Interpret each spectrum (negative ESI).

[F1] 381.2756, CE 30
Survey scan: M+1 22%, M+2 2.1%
381.276 51 C21H37N2O4- (precursor)
363.266 6 C21H35N2O3- (loss of H2O)
337.286 6 C20H37N2O2- (loss of CO2)
319.275 70 C20H35N2O- (loss of CH2O3)
297.241 4
277.261 3
252.233 16 C16H30NO-
208.008 4
201.790 3
197.130 3
156.142 4
145.062 100 C5H9N2O3-
140.156 3
128.035 16 C5H6NO3-
127.051 100 C5H7N2O2-
110.872 3
109.041 5 C5H5N2O-
101.072 5 C4H9N2O-
82.876 3
What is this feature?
A weak lead: FA 16:1 amide of glutamine, C21H38N2O4, [M-H]-. (p = 0.68). RT = 2.3 min

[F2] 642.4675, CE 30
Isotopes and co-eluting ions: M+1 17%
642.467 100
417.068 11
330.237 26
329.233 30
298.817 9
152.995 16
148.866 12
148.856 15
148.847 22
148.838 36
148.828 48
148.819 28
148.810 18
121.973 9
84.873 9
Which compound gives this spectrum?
Best ion formula, uncertain: C36H65O9-. What was isolated is the M+1 isotope of that ion. RT = 1.6 min

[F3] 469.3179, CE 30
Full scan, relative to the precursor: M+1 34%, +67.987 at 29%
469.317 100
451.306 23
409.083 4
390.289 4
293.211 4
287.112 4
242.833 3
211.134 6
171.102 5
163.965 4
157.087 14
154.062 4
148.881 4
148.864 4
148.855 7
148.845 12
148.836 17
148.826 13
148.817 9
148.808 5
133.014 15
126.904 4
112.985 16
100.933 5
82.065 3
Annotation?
Likely formula C26H46O7 ([M-H]-, ion C26H45O7-). RT = 1.5 min

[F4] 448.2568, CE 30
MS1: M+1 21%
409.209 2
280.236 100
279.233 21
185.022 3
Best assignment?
Best ion formula, uncertain: C22H40O7P-. What was isolated is the M+1 isotope of that ion. RT = 2.3 min

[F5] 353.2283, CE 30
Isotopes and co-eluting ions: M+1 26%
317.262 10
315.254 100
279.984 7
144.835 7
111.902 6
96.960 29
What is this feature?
Best ion formula, uncertain: C18H36ClO4-. What was isolated is the M+2 isotope of that ion. (p = 0.64). RT = 1.8 min

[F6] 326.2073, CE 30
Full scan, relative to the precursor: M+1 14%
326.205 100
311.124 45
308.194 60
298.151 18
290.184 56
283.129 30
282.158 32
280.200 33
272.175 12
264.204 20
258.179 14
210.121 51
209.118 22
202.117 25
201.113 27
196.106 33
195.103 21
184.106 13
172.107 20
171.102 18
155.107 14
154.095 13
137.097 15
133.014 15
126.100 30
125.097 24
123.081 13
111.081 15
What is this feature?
Losses from the precursor: 3 H2O to 272.175. RT = 1.0 min

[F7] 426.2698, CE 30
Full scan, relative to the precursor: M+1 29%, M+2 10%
426.269 45 C23H40NO4S- (precursor)
411.245 19 C22H37NO4S-•
362.270 16 C22H36NO3- (loss of CH4OS)
335.247 19 C20H33NO3-•
318.280 100 C21H36NO-
304.264 24 C20H34NO-
164.039 64 C5H10NO3S-
148.862 14
148.853 18
148.843 28
148.833 53
148.823 31
148.814 19
116.130 10
76.009 10
75.976 13
Which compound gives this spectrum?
Best ion formula, uncertain: C23H40NO4S-. (p = 0.51). RT = 2.5 min

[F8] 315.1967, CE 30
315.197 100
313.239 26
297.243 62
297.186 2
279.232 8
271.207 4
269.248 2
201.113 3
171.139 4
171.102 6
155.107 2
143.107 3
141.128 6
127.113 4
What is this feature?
Best ion formula, uncertain: C18H28NaO3-. Another ion of the same compound would help confirm this. The spectrum may be mixed. RT = 2.1 min

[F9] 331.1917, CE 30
331.192 26 C18H28NaO4- (precursor)
329.233 16
313.239 100
311.223 17
295.229 16
293.213 4
277.217 12
269.192 4
231.150 4
229.144 15 C12H21O4-
213.150 4
201.113 67 C10H17O4-
199.134 15 C11H19O3-
195.139 5 C12H19O2-
187.097 3
185.118 7 C10H17O3-
171.139 4 C10H19O2-
171.103 59 C9H15O3-
157.123 22 C9H17O2-
155.108 8 C9H15O2-
154.062 13
143.108 3
141.129 7 C9H17O-
129.092 7 C7H13O2-
127.113 5 C8H15O-
99.081 3
What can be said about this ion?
Best ion formula, uncertain: C18H28NaO4-. Another ion of the same compound would help confirm this. (p = 0.74) The spectrum may be mixed. RT = 1.1 min

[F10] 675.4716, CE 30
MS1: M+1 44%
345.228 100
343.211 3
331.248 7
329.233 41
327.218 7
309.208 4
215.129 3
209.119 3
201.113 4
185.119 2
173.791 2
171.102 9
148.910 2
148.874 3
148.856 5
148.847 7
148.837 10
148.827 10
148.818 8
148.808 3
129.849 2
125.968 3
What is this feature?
Formula candidates: C36H67O11-, score 0.36; C35H68N2O8P-, score 0.12. RT = 0.9 min

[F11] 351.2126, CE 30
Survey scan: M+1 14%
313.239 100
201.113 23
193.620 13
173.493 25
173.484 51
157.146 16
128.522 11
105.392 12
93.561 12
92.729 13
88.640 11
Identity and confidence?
Best ion formula, uncertain: C18H34ClO4-. What was isolated is the M+2 isotope of that ion. RT = 1.5 min

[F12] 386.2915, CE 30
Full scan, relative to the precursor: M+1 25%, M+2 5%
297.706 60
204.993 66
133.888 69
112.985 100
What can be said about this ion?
Best ion formula, uncertain: C21H40NO5-. Some main peaks are unassigned, so the spectrum may be mixed. RT = 1.5 min

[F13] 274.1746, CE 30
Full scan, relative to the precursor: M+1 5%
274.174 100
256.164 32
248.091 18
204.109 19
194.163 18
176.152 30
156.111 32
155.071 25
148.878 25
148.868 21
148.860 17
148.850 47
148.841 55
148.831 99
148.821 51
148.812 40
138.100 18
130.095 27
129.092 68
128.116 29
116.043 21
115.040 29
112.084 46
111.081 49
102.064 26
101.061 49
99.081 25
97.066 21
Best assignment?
Best ion formula, uncertain: C14H25O5-. What was isolated is the M+1 isotope of that ion. RT = 0.8 min

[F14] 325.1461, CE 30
325.144 100 C20H21O4- (precursor)
310.121 8 C19H18O4-•
307.191 16
297.149 5 C19H21O3- (loss of CO)
289.181 10
282.127 5 C18H18O3-•
281.213 3
281.155 10 C19H21O2- (loss of CO2)
279.197 9
263.202 6
257.176 4
245.191 3
225.113 9 C12H17O4-
209.118 31 C12H17O3-
201.113 23
195.103 24 C11H15O3-
187.097 3 C9H15O4-
183.103 3 C10H15O3-
171.103 12 C9H15O3-
163.113 3 C11H15O-
155.108 6 C9H15O2-
151.112 3 C10H15O-
137.097 7 C9H13O-
129.092 12 C7H13O2-
125.097 14 C8H13O-
115.076 3 C6H11O2-
111.081 3 C7H11O-
99.081 4 C6H11O-
Best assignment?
Likely formula C20H22O4 ([M-H]-, ion C20H21O4-). (p = 0.77) The spectrum may be mixed. RT = 1.0 min

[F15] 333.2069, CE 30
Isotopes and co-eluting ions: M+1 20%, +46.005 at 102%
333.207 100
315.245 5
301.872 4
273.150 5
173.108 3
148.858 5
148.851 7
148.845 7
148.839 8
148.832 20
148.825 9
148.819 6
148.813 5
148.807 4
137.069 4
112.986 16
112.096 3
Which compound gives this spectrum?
Best ion formula, uncertain: C18H30NaO4-. Another ion of the same compound would help confirm this. RT = 1.1 min

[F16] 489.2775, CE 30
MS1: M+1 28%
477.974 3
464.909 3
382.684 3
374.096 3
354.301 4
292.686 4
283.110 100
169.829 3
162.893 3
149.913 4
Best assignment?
Formula candidates: C30H37N2O4-, score 0.09. RT = 4.0 min

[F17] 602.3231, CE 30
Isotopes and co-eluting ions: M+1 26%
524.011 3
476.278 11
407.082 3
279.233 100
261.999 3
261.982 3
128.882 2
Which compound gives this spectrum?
Formula candidates: C26H54NO10P2-, score 0.62; C33H49NO7P-, score 0.09. If C26H54NO10P2-: fragment formulas: 476.278 C23H43NO7P-, 279.233 C18H31O2-. RT = 2.3 min

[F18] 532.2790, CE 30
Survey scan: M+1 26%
532.278 100 C26H38N5O7- (precursor)
488.288 27 C25H38N5O5- (loss of CO2)
391.236 5
364.090 5 C14H14N5O7-
320.161 17 C16H22N3O4-
276.172 6 C15H22N3O2-
218.103 38
218.046 4 C11H8NO4-
218.022 29
211.109 59 C10H15N2O3-
209.130 33 C11H17N2O2-
207.077 7 C10H11N2O3-
196.023 5
181.098 13 C9H13N2O2-
180.067 20 C9H10NO3-
179.046 6 C8H7N2O3-
163.087 9 C9H11N2O-
148.855 5
148.845 9
148.834 13
148.823 8
148.821 6
148.814 7
145.062 50 C5H9N2O3-
128.035 7 C5H6NO3-
127.051 13 C5H7N2O2-
114.056 15 C5H8NO2-
88.040 13 C3H6NO2-
Best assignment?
Likely formula C26H39N5O7 ([M-H]-, ion C26H38N5O7-). A better scan would help confirm this. (p = 0.92). RT = 0.7 min.
Candidates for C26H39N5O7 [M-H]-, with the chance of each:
0.15 CC(C)CC(NC(=O)C1CCCN1C(=O)C1CCC(=O)N1)C(=O)N1CCCC1C(=O)N1CCCC1C(=O)O (in silico)
0.03 CCC(C)C(NC(=O)C1CCCN1C(=O)C1CCC(=O)N1)C(=O)N1CCCC1C(=O)N1CCCC1C(=O)O (in silico)
0.82 not listed

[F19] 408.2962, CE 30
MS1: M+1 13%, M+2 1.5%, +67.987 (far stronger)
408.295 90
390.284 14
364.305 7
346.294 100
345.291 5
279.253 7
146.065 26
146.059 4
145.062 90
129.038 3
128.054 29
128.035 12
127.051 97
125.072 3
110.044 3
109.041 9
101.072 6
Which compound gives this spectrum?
The ion is C23H39N2O4-. What was isolated is the M+1 isotope of that ion. (p = 0.95). RT = 2.4 min

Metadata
Source: Helicoverpa armigera
MS platform: Thermo Fusion Tribrid Orbitrap
Study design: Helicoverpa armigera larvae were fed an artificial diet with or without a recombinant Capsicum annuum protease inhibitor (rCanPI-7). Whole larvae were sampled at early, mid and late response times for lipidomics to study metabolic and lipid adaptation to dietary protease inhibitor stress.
Method: negative mode
Material: whole larvae
Treatment: artificial diet (control)
Medium: artificial diet
Time: late response (48 h)
Study: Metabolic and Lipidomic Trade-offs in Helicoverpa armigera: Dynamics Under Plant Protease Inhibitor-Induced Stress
